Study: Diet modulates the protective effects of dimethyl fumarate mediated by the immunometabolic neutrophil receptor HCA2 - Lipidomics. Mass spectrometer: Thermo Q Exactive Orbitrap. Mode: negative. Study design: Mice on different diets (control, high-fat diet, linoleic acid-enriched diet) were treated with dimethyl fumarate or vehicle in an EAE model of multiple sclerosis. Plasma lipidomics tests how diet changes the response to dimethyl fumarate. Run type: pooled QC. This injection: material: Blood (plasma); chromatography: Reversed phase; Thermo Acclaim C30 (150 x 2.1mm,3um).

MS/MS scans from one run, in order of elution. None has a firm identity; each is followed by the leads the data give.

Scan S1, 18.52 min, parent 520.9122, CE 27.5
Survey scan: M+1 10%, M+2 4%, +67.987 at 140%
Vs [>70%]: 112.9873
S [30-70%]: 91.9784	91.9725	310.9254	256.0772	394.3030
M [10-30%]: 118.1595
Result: Reads as inorganic or metal-containing ion. A better scan would help confirm this.

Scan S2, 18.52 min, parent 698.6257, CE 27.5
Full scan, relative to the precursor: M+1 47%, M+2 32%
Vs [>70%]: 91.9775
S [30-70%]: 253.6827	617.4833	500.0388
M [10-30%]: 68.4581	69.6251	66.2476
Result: Ion formula probably C43H85ClNO3-. Another ion of the same compound would help confirm this. Much of the strong signal is not assigned to this ion.

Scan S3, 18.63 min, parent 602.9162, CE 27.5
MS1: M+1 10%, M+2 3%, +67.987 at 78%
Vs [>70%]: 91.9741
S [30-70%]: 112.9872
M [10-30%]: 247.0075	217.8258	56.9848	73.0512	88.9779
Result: Reads as inorganic or metal-containing ion.

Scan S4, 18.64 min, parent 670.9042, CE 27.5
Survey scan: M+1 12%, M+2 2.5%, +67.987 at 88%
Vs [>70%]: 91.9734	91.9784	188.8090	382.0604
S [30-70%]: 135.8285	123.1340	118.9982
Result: Reads as inorganic or metal-containing ion.

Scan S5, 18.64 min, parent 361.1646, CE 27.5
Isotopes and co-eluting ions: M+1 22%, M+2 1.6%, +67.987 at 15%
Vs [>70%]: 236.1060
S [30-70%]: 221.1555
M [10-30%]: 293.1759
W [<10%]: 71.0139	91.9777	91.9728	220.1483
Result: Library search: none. Formula candidates: C20H25O6- (score 0.90, explains 76%). The first would be C20H26O6 as [M-H]-. Assuming C20H25O6-: main product ions: 221.1555 C14H21O2-, 71.0139 C3H3O2-.

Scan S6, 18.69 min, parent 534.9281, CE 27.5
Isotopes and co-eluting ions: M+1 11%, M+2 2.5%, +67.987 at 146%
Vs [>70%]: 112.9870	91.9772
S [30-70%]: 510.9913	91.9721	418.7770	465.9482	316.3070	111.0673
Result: Reads as inorganic or metal-containing ion.

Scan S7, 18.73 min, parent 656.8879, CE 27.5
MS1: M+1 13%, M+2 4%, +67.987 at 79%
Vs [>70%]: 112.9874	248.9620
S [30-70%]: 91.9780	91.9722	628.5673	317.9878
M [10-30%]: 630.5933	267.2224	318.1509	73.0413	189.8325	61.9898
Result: Reads as inorganic or metal-containing ion.

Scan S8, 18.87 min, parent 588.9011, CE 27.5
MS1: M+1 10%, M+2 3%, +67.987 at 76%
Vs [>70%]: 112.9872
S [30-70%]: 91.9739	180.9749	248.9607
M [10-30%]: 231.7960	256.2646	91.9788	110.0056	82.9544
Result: Reads as inorganic or metal-containing ion.

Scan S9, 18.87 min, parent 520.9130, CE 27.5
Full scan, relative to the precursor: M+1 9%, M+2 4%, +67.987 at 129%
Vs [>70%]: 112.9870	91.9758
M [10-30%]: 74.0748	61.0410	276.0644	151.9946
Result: Reads as inorganic or metal-containing ion.

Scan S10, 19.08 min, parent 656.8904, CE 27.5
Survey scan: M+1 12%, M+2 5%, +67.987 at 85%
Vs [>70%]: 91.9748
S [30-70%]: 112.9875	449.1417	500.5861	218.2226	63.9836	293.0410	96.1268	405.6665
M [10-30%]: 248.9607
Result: Reads as inorganic or metal-containing ion.

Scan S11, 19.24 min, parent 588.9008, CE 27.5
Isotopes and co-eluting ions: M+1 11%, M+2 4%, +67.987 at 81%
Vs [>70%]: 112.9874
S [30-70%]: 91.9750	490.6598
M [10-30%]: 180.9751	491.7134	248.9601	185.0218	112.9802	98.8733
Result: Reads as inorganic or metal-containing ion.

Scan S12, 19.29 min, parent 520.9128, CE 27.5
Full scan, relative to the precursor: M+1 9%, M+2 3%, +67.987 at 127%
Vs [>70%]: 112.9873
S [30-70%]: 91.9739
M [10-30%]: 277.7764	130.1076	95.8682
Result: Reads as inorganic or metal-containing ion.

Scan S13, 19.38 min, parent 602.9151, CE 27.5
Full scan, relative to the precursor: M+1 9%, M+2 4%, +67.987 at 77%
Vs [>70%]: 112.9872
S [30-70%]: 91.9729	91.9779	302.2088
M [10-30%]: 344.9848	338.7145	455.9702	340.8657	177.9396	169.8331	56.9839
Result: Reads as inorganic or metal-containing ion.

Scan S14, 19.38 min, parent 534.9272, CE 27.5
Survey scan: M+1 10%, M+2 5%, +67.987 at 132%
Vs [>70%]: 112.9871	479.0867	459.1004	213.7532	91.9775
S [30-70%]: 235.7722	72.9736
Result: Reads as inorganic or metal-containing ion.

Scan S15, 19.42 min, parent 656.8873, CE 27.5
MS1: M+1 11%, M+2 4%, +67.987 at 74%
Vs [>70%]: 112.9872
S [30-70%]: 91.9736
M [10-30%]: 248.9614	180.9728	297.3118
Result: Reads as inorganic or metal-containing ion.
